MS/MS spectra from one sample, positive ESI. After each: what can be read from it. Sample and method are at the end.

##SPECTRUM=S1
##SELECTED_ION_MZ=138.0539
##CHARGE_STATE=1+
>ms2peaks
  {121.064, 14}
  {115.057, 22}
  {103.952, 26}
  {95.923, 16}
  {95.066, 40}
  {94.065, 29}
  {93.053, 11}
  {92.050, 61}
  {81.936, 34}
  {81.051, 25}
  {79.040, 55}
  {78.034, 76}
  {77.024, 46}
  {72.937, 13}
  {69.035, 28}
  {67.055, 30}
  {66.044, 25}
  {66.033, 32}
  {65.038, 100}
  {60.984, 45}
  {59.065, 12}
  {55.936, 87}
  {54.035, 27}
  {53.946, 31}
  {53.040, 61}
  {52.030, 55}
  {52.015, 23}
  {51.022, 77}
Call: Best ion formula, uncertain: C7H8NO2+. Much of the strong signal is not assigned to this ion. Eluted at 41 s.

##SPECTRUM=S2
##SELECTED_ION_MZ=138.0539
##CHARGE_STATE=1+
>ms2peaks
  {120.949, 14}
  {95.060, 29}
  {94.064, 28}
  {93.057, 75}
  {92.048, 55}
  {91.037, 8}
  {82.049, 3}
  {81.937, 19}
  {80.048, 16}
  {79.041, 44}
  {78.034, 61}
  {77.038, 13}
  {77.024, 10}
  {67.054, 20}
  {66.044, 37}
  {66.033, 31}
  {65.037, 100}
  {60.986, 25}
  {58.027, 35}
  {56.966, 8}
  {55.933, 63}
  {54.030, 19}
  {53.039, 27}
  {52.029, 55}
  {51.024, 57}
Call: Tentatively Trigonelline, C[n+]1cccc(C(=O)[O-])c1 (C7H8NO2, [M]+). Estimated probability 0.57. Eluted at 43 s.
Ranked candidates: Trigonelline, C[n+]1cccc(C(=O)[O-])c1 as [M]+, p=57% | Homarine, C[n+]1ccccc1C(=O)[O-] as [M+H]+, p=8% | something else, p=35%
Assigned peaks: m/z 51.024 C4H3+ (loss of C3H5NO2) | m/z 53.039 C4H5+ (loss of C3H3NO2) | m/z 58.027 C2H4NO+ (loss of C5H4O) | m/z 65.037 C5H5+ (loss of C2H3NO2) | m/z 66.033 C4H4N+ (loss of C3H4O2) | m/z 67.054 C5H7+ (loss of C2HNO2) | m/z 77.038 C6H5+ (loss of CH3NO2) | m/z 78.034 C5H4N+ (loss of C2H4O2) | m/z 92.048 C6H6N+ (loss of CH2O2) | m/z 94.064 C6H8N+ (loss of CO2)

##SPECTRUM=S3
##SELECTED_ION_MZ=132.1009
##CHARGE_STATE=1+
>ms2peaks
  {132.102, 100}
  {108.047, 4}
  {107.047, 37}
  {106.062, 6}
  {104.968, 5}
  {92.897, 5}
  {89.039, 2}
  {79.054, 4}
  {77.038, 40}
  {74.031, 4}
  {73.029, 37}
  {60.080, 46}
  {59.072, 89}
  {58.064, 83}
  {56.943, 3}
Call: Likely formula C6H13NO2 ([M+H]+, ion C6H14NO2+). Estimated probability 0.90. Eluted at 44 s.
Ranked candidates for C6H13NO2 [M+H]+: Beta-alanine betaine, C[N+](C)(C)CCC(=O)[O-], p=56% | something else, p=44%
Assigned peaks: m/z 58.064 C3H8N+ (loss of C3H6O2) | m/z 60.080 C3H10N+ (loss of C3H4O2) | m/z 73.029 C3H5O2+ (loss of C3H9N) | m/z 79.054 C6H7+ (loss of 2 H2O + NH3) | m/z 132.102 C6H14NO2+ precursor

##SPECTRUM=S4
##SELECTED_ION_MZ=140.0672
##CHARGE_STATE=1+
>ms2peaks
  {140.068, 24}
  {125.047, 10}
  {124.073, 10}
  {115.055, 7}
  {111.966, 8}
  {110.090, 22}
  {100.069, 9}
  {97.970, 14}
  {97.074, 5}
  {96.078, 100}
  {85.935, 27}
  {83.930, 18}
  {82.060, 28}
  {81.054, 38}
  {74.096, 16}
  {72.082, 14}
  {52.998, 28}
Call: Likely formula C5H11NO2 ([M+Na]+, ion C5H11NNaO2+). A better scan would help confirm this. Estimated probability 0.80. Eluted at 45 s.
Assigned peaks: m/z 52.998 CH2NaO+ (loss of C4H9NO) | m/z 96.078 C4H11NNa+ (loss of CO2) | m/z 140.068 C5H11NNaO2+ precursor

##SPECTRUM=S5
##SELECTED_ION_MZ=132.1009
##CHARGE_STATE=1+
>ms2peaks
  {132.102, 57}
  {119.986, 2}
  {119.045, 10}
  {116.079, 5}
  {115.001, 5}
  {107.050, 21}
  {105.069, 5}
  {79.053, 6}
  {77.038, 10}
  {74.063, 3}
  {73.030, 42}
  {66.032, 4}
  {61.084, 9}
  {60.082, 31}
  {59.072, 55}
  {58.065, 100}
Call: The ion is C6H14NO2+. A better scan would help confirm this. Estimated probability 0.98. Eluted at 52 s.
Ranked candidates: Beta-alanine betaine, C[N+](C)(C)CCC(=O)[O-] as [M+H]+, p=30% | (2-hydroxy-3-oxopropyl)-trimethylazanium, C[N+](C)(C)CC(O)C=O as [M]+, p=3% | something else, p=67%
Assigned peaks: m/z 58.065 C3H8N+ (loss of C3H6O2) | m/z 73.030 C3H5O2+ (loss of C3H9N) | m/z 79.053 C6H7+ (loss of 2 H2O + NH3) | m/z 132.102 C6H14NO2+ precursor

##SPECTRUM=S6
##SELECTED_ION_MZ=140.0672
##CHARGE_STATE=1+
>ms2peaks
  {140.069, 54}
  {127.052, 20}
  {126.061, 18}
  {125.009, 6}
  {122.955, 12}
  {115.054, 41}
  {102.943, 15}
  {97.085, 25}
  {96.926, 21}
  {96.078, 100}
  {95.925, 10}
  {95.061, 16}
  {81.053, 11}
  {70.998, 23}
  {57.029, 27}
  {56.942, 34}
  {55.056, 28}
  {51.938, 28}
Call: Best ion formula, uncertain: C5H11NNaO2+. A better scan would help confirm this. Much of the strong signal is not assigned to this ion. Eluted at 53 s.

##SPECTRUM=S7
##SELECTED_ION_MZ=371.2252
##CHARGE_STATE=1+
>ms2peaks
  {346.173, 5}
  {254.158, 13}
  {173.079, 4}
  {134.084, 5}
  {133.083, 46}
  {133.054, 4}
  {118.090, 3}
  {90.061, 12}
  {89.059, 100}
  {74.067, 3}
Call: Likely Octaethylene glycol, OCCOCCOCCOCCOCCOCCOCCOCCO (C16H34O9, [M+H]+). A better scan would help confirm this. Estimated probability 0.83. Eluted at 60 s.
Ranked candidates for C16H34O9 [M+H]+: Octaethylene glycol, OCCOCCOCCOCCOCCOCCOCCOCCO, p=83% | something else, p=17%
Assigned peaks: m/z 89.059 C4H9O2+ (*CCOCCO)

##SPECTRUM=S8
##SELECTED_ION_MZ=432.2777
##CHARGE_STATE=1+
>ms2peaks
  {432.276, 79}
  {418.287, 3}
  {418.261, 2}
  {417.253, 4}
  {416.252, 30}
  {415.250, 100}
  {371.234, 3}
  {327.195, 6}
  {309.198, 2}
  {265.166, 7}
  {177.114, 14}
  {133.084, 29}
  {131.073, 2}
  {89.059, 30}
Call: Likely Nonaethylene glycol, OCCOCCOCCOCCOCCOCCOCCOCCOCCO (C18H38O10, [M+NH4]+). Estimated probability 0.87. Eluted at 60 s.
Ranked candidates for C18H38O10 [M+NH4]+: Nonaethylene glycol, OCCOCCOCCOCCOCCOCCOCCOCCOCCO, p=87% | something else, p=13%
Assigned peaks: m/z 89.059 C4H9O2+ (*CCOCCO) | m/z 133.084 C6H13O3+ (*CCOCCOCCO) | m/z 415.250 C18H39O10+ (loss of NH3) | m/z 432.276 C18H42NO10+ precursor

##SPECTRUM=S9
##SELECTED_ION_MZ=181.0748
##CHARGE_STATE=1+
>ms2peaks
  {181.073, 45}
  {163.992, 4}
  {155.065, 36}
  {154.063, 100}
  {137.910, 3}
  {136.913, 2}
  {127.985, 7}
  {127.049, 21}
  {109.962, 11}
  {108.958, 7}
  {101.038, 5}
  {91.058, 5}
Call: Likely formula C12H8N2 ([M+H]+, ion C12H9N2+). A better scan would help confirm this. Estimated probability 0.86. Eluted at 64 s.
Ranked candidates for C12H8N2 [M+H]+: 1,10-Phenanthroline, c1cnc2c(c1)ccc1cccnc12, p=27% | 1,7-phenanthroline, c1cnc2c(c1)ccc1ncccc12, p=9% | pyrido[2,3-g]quinoline, c1cnc2cc3cccnc3cc2c1, p=5% | something else, p=59%
Assigned peaks: m/z 101.038 C8H5+ (loss of C4H4N2) | m/z 154.063 C11H8N+ (loss of HCN)

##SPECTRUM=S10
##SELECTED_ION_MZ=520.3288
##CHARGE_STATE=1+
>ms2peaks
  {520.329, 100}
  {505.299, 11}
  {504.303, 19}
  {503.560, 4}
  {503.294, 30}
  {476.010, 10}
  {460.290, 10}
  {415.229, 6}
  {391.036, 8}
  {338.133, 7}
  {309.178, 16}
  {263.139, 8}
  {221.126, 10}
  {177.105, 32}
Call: The ion is C22H50NO12+. A better scan would help confirm this. Eluted at 67 s.

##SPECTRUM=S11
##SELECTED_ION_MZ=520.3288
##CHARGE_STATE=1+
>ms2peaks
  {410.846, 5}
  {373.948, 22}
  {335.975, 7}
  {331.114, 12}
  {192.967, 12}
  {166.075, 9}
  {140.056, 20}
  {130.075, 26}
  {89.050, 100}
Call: Best ion formula, uncertain: C22H50NO12+. A better scan would help confirm this. Much of the strong signal is not assigned to this ion. Eluted at 67 s.

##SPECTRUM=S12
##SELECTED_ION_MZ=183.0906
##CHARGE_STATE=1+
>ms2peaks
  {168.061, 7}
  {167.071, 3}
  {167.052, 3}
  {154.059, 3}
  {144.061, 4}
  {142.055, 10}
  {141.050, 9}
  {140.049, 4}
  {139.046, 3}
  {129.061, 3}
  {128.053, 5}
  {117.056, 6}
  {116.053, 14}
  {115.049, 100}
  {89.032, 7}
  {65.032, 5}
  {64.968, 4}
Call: The ion is C12H11N2+. A better scan would help confirm this. Much of the strong signal is not assigned to this ion. Eluted at 69 s.

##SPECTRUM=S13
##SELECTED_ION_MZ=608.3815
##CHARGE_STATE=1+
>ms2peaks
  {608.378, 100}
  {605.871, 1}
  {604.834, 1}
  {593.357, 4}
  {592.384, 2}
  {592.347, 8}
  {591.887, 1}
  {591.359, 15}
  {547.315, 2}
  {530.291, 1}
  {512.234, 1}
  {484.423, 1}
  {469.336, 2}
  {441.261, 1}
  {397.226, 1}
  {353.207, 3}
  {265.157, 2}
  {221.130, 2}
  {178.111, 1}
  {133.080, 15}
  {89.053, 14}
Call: The ion is C26H58NO14+. A better scan would help confirm this. Eluted at 69 s.

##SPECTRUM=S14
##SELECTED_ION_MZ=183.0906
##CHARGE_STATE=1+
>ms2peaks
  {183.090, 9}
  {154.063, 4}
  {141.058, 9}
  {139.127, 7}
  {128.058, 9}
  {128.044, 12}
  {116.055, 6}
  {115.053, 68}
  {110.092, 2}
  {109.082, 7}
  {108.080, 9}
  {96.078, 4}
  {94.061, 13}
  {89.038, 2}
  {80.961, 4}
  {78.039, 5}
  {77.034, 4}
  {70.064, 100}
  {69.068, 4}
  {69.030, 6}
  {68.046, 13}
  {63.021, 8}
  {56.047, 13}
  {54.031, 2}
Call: The ion is C12H11N2+. Eluted at 71 s.

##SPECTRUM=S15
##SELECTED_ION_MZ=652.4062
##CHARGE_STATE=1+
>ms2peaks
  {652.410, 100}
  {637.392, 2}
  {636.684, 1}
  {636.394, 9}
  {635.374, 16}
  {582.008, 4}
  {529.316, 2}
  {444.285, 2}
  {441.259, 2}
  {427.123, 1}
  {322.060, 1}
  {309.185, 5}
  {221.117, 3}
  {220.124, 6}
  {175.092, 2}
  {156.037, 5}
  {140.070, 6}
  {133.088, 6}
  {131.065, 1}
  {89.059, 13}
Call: The ion is C28H62NO15+. A better scan would help confirm this. Eluted at 71 s.

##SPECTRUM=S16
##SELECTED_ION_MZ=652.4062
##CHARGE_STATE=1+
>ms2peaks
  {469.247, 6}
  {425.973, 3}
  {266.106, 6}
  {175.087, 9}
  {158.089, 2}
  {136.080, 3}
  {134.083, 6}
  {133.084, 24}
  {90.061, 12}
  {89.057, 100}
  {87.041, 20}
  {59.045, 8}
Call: The ion is C28H62NO15+. A better scan would help confirm this. Much of the strong signal is not assigned to this ion. Eluted at 71 s.

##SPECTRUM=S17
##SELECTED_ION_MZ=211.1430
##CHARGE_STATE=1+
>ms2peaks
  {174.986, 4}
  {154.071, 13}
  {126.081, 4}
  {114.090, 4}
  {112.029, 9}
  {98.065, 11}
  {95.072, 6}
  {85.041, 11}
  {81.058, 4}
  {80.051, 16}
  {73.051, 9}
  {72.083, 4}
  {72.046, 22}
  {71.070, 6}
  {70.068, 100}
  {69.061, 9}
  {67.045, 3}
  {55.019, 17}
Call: The ion is C11H19N2O2+. A better scan would help confirm this. Much of the strong signal is not assigned to this ion. Eluted at 74 s.

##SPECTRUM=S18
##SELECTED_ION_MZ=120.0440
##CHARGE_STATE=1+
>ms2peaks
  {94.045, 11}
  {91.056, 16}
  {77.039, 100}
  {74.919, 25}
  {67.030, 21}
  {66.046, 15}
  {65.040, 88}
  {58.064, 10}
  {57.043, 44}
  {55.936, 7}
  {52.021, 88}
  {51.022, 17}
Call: The ion is C7H6NO+. A better scan would help confirm this. Much of the strong signal is not assigned to this ion. Eluted at 76 s.

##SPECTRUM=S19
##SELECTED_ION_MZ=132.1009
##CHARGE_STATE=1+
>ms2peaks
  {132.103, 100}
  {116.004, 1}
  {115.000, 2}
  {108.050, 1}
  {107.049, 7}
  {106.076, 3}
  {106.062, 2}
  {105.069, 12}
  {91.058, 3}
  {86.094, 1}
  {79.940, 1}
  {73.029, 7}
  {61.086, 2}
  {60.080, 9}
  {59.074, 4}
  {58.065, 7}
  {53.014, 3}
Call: Likely formula C6H13NO2 ([M+H]+, ion C6H14NO2+). Eluted at 80 s.

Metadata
Source: Antarctic bacteria
MS platform: Agilent QTOF
Treatment: sodium nitroprusside (SNP)
Dataset: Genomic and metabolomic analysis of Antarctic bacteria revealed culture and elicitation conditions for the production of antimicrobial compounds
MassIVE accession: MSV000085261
